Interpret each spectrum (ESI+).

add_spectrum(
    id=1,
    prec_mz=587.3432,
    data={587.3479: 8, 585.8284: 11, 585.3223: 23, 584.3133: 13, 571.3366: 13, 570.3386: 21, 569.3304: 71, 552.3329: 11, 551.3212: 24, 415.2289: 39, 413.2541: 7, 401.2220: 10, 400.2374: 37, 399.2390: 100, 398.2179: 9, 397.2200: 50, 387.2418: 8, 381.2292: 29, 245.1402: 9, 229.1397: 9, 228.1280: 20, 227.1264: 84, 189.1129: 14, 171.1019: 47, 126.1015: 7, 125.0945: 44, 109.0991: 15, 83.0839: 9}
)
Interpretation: Best ion formula, uncertain: C30H51O11+. A better scan would help confirm this. Retention 325 s.

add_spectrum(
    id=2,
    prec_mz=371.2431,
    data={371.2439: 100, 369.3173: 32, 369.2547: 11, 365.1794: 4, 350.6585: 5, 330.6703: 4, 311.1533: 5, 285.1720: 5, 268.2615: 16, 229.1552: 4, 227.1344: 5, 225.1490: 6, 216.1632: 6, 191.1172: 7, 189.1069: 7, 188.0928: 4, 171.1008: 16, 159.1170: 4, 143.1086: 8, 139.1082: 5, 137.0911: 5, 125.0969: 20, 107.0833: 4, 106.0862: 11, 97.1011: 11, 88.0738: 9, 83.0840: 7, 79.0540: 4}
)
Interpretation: Small ions: 171.1008 C9H15O3+, 106.0862 C4H12NO2+, 97.1011 C7H13+, 79.0540 C6H7+. No formula scored well. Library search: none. Retention 316 s.

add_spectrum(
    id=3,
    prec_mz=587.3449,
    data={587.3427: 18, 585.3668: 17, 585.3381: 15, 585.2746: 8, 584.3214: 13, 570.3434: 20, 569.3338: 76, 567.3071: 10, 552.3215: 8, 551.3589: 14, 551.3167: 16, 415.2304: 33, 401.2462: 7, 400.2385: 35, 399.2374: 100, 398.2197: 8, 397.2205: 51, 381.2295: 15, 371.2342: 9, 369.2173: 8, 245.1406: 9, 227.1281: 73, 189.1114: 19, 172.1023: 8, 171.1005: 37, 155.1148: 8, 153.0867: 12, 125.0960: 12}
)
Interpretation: Best ion formula, uncertain: C30H51O11+. A better scan would help confirm this. Retention 324 s.

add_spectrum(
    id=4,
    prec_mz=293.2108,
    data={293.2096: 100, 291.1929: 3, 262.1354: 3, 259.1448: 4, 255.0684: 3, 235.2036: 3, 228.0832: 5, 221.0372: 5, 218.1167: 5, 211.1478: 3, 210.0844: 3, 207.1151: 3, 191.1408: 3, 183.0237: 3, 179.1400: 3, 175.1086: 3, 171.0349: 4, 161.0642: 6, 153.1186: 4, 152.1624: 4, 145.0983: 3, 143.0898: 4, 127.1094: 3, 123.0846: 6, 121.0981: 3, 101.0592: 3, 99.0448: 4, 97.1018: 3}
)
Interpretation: Best ion formula, uncertain: C18H29O3+. A better scan would help confirm this. Retention 319 s.

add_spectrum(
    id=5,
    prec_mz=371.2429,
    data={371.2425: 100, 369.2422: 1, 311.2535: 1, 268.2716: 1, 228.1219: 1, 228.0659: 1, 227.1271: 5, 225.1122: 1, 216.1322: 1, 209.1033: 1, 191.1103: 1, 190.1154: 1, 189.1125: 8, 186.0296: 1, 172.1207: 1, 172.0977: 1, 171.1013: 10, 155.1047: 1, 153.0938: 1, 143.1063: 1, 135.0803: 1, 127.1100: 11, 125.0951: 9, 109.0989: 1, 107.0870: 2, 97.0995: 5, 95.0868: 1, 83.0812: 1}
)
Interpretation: Best ion formula, uncertain: C20H35O6+. A better scan would help confirm this. Retention 322 s.

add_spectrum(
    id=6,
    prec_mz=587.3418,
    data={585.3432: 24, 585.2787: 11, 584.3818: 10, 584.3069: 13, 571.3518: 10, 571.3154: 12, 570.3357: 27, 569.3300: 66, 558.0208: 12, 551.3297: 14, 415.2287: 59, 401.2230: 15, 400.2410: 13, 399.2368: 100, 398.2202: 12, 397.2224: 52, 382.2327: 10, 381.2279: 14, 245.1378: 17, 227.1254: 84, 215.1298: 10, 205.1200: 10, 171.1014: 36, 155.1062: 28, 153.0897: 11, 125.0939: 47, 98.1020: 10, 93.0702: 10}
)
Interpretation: Best ion formula, uncertain: C30H51O11+. A better scan would help confirm this. Retention 323 s.

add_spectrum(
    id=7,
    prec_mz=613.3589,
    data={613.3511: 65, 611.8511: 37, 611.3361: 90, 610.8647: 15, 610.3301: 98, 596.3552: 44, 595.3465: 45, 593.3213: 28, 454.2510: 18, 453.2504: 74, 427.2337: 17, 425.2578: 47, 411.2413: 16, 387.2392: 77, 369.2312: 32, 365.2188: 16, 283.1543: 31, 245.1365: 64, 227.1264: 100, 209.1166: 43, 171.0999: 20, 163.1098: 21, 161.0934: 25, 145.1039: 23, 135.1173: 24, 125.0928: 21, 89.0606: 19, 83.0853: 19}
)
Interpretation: Neutral losses: H2O to 595.3465. Small ions: 83.0853 C6H11+. No formula scored well. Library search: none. Retention 321 s.

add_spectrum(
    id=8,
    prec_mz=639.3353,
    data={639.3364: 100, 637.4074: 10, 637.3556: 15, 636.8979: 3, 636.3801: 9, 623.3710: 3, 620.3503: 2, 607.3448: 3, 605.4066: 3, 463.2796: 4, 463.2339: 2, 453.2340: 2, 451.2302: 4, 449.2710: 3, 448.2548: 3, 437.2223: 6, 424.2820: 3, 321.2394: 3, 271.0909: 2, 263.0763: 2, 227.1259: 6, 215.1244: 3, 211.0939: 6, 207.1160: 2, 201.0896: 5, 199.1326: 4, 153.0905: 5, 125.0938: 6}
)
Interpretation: No formula scored well. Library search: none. Retention 316 s.

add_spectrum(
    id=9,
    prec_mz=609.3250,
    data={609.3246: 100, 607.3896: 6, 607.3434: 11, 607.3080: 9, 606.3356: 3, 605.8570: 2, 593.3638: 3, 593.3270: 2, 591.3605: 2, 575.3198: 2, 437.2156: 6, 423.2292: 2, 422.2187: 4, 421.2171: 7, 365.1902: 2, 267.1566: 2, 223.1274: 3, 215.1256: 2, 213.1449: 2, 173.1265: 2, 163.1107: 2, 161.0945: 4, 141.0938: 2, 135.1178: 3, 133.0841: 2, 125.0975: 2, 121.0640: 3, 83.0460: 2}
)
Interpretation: Best ion formula, uncertain: C30H50NaO11+. This ion alone may not settle the call. Retention 323 s.

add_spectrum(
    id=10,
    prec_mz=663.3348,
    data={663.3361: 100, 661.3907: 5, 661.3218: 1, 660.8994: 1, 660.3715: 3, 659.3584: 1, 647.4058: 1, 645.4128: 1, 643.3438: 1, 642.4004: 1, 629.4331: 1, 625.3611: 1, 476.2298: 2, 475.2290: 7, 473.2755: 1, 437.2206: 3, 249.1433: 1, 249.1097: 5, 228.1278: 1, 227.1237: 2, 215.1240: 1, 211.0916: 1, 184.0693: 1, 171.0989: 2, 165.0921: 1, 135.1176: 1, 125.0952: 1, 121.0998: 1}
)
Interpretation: Best ion formula, uncertain: C33H52NaO12+. A better scan would help confirm this. Retention 324 s.

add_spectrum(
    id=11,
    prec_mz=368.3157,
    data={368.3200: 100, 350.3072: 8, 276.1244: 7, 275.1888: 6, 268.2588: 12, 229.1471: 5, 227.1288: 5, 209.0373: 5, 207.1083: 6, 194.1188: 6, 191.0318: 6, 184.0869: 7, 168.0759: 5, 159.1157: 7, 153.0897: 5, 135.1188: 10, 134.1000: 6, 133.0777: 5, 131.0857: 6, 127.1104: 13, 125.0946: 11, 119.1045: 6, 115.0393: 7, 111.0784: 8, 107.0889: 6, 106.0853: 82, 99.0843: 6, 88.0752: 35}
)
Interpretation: Tentative formulas, best first: C22H42NO3+ (32% of fragment height). The first would be C22H41NO3 as [M+H]+. Under C22H42NO3+: assigned ions: 159.1157 C12H15+, 153.0897 C9H13O2+, 131.0857 C10H11+, 127.1104 C8H15O+, 125.0946 C8H13O+, 115.0393 C5H7O3+, 106.0853 C4H12NO2+, 88.0752 C4H10NO+. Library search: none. Retention 317 s.

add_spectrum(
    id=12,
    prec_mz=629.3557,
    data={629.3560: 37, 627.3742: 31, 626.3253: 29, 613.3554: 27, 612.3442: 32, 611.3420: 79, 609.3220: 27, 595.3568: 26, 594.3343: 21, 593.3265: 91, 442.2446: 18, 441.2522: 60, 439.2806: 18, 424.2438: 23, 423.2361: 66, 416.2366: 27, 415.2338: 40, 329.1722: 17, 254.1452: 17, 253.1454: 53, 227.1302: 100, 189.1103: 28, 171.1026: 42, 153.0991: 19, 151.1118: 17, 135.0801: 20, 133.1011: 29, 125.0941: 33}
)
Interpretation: Neutral losses: H2O to 611.3420. Small ions: 135.0801 C9H11O+, 133.1011 C10H13+. No formula scored well. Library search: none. Retention 322 s.

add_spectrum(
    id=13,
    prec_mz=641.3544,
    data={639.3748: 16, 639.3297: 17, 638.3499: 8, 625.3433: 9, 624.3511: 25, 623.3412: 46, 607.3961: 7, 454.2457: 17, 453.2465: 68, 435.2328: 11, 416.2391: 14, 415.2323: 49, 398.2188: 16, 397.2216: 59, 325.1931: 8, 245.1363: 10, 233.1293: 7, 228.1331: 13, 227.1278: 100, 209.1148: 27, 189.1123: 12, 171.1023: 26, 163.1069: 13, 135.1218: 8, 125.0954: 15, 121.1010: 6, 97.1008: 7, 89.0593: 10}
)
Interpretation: Neutral losses: H2O to 623.3412. Small ions: 163.1069 C6H15N2O3+, 125.0954 C8H13O+, 121.1010 C9H13+, 97.1008 C7H13+, 89.0593 C4H9O2+. Tentative formulas, best first: C34H49N4O8+ (87% of fragment height); C37H50N2NaO6+ (83% of fragment height). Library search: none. Retention 324 s.

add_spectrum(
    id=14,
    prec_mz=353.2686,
    data={353.2691: (60, "precursor"), 335.2573: (14, "C21H35O3+"), 313.1777: 7, 262.2234: 23, 261.2211: (100, "C18H29O+"), 243.2039: 29, 233.2222: 8, 233.0693: 8, 223.1791: 7, 163.1506: 20, 149.1303: 24, 147.1169: (19, "C11H15+"), 141.0870: 10, 139.1108: (8, "C9H15O+"), 135.1149: 28, 135.0753: 7, 131.0918: 7, 123.1168: (18, "C9H15+"), 121.1003: (21, "C9H13+"), 109.0999: (15, "C8H13+"), 107.0841: (14, "C8H11+"), 105.0691: (11, "C8H9+"), 96.0869: 6, 95.0828: 8, 91.0686: 9, 91.0546: (7, "C7H7+"), 81.0685: 9, 79.0533: (11, "C6H7+")}
)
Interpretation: A weak lead: MG 18:3, C21H36O4, [M+H]+. Retention 321 s.

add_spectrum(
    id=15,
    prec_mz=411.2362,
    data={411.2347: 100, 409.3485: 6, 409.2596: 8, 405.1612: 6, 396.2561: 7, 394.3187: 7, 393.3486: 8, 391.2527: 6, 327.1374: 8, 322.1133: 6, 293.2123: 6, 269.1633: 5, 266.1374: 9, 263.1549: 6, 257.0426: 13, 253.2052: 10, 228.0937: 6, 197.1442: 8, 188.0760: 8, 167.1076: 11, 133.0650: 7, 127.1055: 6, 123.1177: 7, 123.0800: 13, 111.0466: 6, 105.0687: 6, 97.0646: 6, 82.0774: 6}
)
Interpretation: Best ion formula, uncertain: C22H35O7+. A better scan would help confirm this. Retention 319 s.

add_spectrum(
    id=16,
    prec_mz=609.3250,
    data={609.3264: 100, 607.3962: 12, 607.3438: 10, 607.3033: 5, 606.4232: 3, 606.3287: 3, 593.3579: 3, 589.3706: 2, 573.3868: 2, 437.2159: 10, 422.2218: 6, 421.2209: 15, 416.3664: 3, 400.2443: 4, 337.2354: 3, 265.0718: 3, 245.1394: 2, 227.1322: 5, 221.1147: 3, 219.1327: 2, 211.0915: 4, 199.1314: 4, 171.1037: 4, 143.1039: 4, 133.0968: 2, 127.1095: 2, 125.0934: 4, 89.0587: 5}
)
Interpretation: Small ions: 133.0968 C5H13N2O2+, 89.0587 C4H9O2+. Possible markers: 89.0587 (polyethylene glycol unit). No formula scored well. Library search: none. Retention 325 s.

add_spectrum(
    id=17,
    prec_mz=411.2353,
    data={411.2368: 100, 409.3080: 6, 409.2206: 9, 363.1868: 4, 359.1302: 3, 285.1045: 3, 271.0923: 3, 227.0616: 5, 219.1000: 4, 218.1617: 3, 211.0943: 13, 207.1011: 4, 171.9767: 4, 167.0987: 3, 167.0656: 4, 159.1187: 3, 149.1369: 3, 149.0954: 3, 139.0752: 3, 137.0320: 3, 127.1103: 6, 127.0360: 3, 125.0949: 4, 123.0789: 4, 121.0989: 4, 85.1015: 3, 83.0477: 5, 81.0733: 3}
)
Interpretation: Best ion formula, uncertain: C22H35O7+. A better scan would help confirm this. Retention 316 s.

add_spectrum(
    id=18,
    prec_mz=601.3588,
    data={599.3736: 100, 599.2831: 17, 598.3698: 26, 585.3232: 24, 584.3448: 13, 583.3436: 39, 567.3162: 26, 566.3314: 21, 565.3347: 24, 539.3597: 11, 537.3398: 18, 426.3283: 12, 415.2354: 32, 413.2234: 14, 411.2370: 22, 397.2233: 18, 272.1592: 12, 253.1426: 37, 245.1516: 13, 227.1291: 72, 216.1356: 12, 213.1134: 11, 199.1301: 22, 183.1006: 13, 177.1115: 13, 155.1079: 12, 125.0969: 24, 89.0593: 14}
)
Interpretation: Neutral losses: 2 H2O to 565.3347, CH2O2 + H2O to 537.3398. Small ions: 89.0593 C4H9O2+. No formula scored well. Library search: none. Retention 318 s.

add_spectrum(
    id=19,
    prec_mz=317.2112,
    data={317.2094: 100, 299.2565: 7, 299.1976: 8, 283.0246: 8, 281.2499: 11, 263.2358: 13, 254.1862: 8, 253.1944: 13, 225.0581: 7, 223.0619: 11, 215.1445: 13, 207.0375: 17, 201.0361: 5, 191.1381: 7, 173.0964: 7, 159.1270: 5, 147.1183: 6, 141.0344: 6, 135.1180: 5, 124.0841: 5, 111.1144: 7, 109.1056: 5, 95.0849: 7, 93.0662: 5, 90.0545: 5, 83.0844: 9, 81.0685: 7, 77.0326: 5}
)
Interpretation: Best ion formula, uncertain: C20H29O3+. Retention 319 s.
